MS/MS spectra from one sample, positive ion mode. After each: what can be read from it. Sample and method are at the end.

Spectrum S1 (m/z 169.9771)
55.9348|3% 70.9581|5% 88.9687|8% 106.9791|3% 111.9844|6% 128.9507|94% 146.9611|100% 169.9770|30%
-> Likely inorganic or metal-containing ion. RT = 12.6 min

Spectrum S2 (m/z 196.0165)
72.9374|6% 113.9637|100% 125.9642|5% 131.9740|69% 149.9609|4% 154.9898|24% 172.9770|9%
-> Likely inorganic or metal-containing ion. RT = 12.6 min

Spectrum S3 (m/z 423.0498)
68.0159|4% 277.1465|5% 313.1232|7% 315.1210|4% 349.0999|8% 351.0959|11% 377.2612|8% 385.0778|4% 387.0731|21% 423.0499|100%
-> Mass differences fit HCl to 387.0731. RT = 12.7 min

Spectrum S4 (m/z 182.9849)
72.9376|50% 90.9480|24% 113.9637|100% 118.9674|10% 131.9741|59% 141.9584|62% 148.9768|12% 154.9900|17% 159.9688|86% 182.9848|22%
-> Likely inorganic or metal-containing ion. RT = 12.7 min

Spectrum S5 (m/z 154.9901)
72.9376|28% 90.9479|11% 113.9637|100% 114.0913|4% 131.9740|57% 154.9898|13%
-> Likely inorganic or metal-containing ion. RT = 12.8 min

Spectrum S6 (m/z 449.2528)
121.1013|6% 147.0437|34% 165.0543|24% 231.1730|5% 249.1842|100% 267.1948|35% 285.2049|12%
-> C25H37O7+; most likely C25H36O7 as [M+H]+. No structure assigned. RT = 12.9 min.
Assigned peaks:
  121.1013: C9H13+
  147.0437: C9H7O2+
  165.0543: C9H9O3+
  249.1842: C16H25O2+
  267.1948: C16H27O3+
  285.2049: C16H29O4+

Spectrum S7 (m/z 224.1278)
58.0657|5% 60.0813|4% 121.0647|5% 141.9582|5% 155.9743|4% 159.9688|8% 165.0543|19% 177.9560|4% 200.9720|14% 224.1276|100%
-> Best ion formula, uncertain: C12H18NO3+. RT = 12.9 min

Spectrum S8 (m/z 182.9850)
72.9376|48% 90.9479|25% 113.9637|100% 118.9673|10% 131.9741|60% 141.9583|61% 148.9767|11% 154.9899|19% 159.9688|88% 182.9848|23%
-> Likely inorganic or metal-containing ion. RT = 13.1 min

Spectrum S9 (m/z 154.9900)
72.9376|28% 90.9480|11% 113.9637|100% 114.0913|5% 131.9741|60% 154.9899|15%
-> Likely inorganic or metal-containing ion. RT = 13.2 min

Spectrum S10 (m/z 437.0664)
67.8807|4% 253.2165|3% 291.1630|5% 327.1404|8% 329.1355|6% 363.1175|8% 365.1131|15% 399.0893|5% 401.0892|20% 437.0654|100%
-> Mass differences fit HCl to 401.0892. RT = 13.2 min

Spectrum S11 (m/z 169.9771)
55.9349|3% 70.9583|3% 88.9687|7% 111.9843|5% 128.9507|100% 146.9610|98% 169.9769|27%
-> Likely inorganic or metal-containing ion. RT = 13.3 min

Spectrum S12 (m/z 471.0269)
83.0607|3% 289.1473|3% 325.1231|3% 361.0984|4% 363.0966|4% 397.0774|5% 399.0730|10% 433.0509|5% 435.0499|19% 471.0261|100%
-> Mass differences fit HCl to 435.0499. Small ions: 83.0607 C4H7N2+. RT = 13.3 min

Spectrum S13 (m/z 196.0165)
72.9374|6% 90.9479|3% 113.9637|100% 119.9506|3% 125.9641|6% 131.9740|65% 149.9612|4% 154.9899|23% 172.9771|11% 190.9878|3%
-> Likely inorganic or metal-containing ion. RT = 13.4 min

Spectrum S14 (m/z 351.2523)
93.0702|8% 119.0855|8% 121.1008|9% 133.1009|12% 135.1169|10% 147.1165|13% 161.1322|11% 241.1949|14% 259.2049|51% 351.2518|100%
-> C21H35O4+; most likely C21H34O4 as [M+H]+. No structure assigned. RT = 13.5 min.
Assigned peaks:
  93.0702: C7H9+
  119.0855: C9H11+
  121.1008: C9H13+
  133.1009: C10H13+
  135.1169: C10H15+
  147.1165: C11H15+
  161.1322: C12H17+
  241.1949: C18H25+
  259.2049: C18H27O+
  351.2518: precursor

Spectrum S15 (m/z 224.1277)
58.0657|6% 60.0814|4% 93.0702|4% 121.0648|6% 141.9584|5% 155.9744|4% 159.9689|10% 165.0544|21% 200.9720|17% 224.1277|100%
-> Best ion formula, uncertain: C12H18NO3+. RT = 13.5 min

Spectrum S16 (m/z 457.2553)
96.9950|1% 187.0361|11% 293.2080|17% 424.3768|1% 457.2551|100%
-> C25H38NaO6+; most likely C25H38O6 as [M+Na]+. No structure assigned. RT = 13.6 min.
Assigned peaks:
  187.0361: C9H8NaO3+
  293.2080: C16H30NaO3+
  457.2551: precursor

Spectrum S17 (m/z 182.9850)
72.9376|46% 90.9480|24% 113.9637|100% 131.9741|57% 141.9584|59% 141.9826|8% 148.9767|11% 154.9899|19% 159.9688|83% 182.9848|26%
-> Likely inorganic or metal-containing ion. RT = 13.6 min

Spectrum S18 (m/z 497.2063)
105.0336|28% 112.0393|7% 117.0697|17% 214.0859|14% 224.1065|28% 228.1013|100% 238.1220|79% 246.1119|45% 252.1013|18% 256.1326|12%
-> Tentatively O=C(NC(COC(=O)C(Cc1ccccc1)NC(=O)c1ccco1)Cc1ccccc1)c1ccccc1 (C30H28N2O5, [M+H]+). RT = 13.7 min.
Assigned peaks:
  105.0336: C7H5O+
  112.0393: C5H6NO2+
  117.0697: C9H9+
  214.0859: C13H12NO2+
  224.1065: C15H14NO+
  228.1013: C14H14NO2+
  238.1220: C16H16NO+
  246.1119: C14H16NO3+
  252.1013: C16H14NO2+
  256.1326: C16H18NO2+
Ranked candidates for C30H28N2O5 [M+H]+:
  O=C(NC(COC(=O)C(Cc1ccccc1)NC(=O)c1ccco1)Cc1ccccc1)c1ccccc1, p=0.66
  none of these, p=0.34

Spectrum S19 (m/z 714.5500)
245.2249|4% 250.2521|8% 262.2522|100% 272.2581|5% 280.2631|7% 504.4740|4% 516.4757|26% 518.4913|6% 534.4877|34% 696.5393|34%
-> C40H76NO9+; most likely C40H75NO9 as [M+H]+. No structure assigned. RT = 13.7 min.
Assigned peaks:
  250.2521: C17H32N+
  262.2522: C18H32N+
  272.2581: C16H34NO2+
  280.2631: C18H34NO+
  516.4757: C34H62NO2+
  518.4913: C34H64NO2+
  534.4877: C34H64NO3+
  696.5393: C40H74NO8+

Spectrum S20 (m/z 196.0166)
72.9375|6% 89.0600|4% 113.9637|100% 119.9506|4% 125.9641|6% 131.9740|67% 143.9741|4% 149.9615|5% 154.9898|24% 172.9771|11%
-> Likely inorganic or metal-containing ion. RT = 14.0 min

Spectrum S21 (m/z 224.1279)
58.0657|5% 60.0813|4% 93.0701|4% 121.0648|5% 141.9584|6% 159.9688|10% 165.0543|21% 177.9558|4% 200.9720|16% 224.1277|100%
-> Best ion formula, uncertain: C12H18NO3+. RT = 14.0 min

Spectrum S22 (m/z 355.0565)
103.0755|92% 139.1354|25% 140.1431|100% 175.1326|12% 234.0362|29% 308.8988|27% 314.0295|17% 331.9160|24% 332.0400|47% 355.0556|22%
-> Small ions: 140.1431 C9H18N+, 103.0755 C5H11O2+. RT = 14.0 min

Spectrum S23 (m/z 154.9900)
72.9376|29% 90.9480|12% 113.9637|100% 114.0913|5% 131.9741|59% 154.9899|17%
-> Likely inorganic or metal-containing ion. RT = 14.1 min

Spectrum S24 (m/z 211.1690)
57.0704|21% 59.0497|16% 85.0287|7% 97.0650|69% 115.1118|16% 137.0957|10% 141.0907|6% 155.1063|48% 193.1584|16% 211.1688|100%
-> C13H23O2+; most likely C13H22O2 as [M+H]+. No structure assigned. RT = 14.1 min.
Assigned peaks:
  57.0704: C4H9+
  59.0497: C3H7O+
  85.0287: C4H5O2+
  97.0650: C6H9O+
  115.1118: C7H15O+
  137.0957: C9H13O+
  141.0907: C8H13O2+
  155.1063: C9H15O2+
  193.1584: C13H21O+
  211.1688: precursor

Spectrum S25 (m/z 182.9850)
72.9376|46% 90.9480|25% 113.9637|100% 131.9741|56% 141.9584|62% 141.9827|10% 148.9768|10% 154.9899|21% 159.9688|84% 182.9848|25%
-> Likely inorganic or metal-containing ion. RT = 14.2 min

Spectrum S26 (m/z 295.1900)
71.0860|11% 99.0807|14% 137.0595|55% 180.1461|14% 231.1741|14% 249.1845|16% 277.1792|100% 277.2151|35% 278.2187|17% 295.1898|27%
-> C17H27O4+; most likely C17H26O4 as [M+H]+. No structure assigned. RT = 14.2 min.
Assigned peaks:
  71.0860: C5H11+
  99.0807: C6H11O+
  137.0595: C8H9O2+
  231.1741: C16H23O+
  249.1845: C16H25O2+
  277.1792: C17H25O3+
  295.1898: precursor
Ranked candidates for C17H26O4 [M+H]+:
  6-Gingerol, CCCCCC(O)CC(=O)CCc1ccc(O)c(OC)c1, p=0.08
  Nordihydrocapsiate, COc1cc(COC(=O)CCCCCC(C)C)ccc1O, p=0.03
  none of these, p=0.89

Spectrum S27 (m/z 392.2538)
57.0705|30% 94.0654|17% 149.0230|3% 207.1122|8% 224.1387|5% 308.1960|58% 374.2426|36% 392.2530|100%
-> C21H34N3O4+; most likely C21H33N3O4 as [M+H]+. No structure assigned. RT = 14.2 min.
Assigned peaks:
  57.0705: C4H9+
  94.0654: C6H8N+
  149.0230: C8H5O3+
  207.1122: C11H15N2O2+
  224.1387: C11H18N3O2+
  308.1960: C16H26N3O3+
  374.2426: C21H32N3O3+
  392.2530: precursor
Ranked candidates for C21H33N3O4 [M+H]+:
  CC(C)(C)C(=O)Nc1cc(NC(=O)C(C)(C)C)c(O)c(NC(=O)C(C)(C)C)c1 (in silico), p=0.19
  none of these, p=0.81

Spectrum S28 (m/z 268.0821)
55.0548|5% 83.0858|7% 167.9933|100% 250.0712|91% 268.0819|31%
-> C13H18NOS2+; most likely C13H17NOS2 as [M+H]+. No structure assigned. Class: Benzothiazoles. RT = 14.3 min.
Assigned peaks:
  55.0548: C4H7+
  83.0858: C6H11+
  167.9933: C7H6NS2+
  250.0712: C13H16NS2+
  268.0819: precursor
Ranked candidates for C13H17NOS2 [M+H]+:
  3-(1,3-benzothiazol-2-ylsulfanylmethyl)pentan-3-ol, CCC(O)(CC)CSc1nc2ccccc2s1, p=0.23
  1-(1,3-benzothiazol-2-ylsulfanyl)-2,3-dimethylbutan-2-ol, CC(C)C(C)(O)CSc1nc2ccccc2s1, p=0.16
  none of these, p=0.61

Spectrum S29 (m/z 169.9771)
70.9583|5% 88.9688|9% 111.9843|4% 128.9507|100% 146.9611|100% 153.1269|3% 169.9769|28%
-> Likely inorganic or metal-containing ion. RT = 14.4 min

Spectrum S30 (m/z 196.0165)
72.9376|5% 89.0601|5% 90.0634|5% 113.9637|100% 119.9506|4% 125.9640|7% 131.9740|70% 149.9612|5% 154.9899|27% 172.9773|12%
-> Likely inorganic or metal-containing ion. RT = 14.4 min

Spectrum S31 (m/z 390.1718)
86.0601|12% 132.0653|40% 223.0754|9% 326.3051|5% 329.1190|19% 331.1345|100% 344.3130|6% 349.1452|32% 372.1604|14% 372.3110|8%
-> Mass differences fit H2O to 372.1604. Small ions: 132.0653 C5H10NO3+, 86.0601 C4H8NO+. RT = 14.5 min

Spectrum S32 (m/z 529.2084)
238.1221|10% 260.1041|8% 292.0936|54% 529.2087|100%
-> Tentatively Asperphenamate, O=C(NC(COC(=O)C(Cc1ccccc1)NC(=O)c1ccccc1)Cc1ccccc1)c1ccccc1 (C32H30N2O4, [M+Na]+). RT = 14.5 min.
Assigned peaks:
  238.1221: C16H16NO+
  260.1041: C16H15NNaO+
  292.0936: C16H15NNaO3+
  529.2087: precursor
Ranked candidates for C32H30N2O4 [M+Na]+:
  Asperphenamate, O=C(NC(COC(=O)C(Cc1ccccc1)NC(=O)c1ccccc1)Cc1ccccc1)c1ccccc1, p=0.66
  Aurantiamide benzoate, O=C(NC(Cc1ccccc1)C(=O)NC(COC(=O)c1ccccc1)Cc1ccccc1)c1ccccc1, p=0.04
  none of these, p=0.30

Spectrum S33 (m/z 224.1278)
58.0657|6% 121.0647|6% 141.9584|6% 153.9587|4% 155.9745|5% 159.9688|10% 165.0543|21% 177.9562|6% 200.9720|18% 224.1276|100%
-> Best ion formula, uncertain: C12H18NO3+. RT = 14.6 min

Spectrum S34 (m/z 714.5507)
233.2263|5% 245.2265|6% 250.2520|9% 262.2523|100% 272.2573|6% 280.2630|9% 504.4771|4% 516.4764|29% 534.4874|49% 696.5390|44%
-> C40H76NO9+; most likely C40H75NO9 as [M+H]+. No structure assigned. RT = 14.7 min.
Assigned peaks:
  233.2263: C17H29+
  245.2265: C18H29+
  250.2520: C17H32N+
  262.2523: C18H32N+
  272.2573: C16H34NO2+
  280.2630: C18H34NO+
  504.4771: C33H62NO2+
  516.4764: C34H62NO2+
  534.4874: C34H64NO3+
  696.5390: C40H74NO8+

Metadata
Sample origin: Solanum asperum
Mass spectrometer: Q Exactive Plus
Preparation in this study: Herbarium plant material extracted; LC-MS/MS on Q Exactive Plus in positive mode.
This injection: method: positive mode, Q Exactive Plus; material: herbarium plant specimen
Dataset: RFA Herbarium Solanum samples 2018
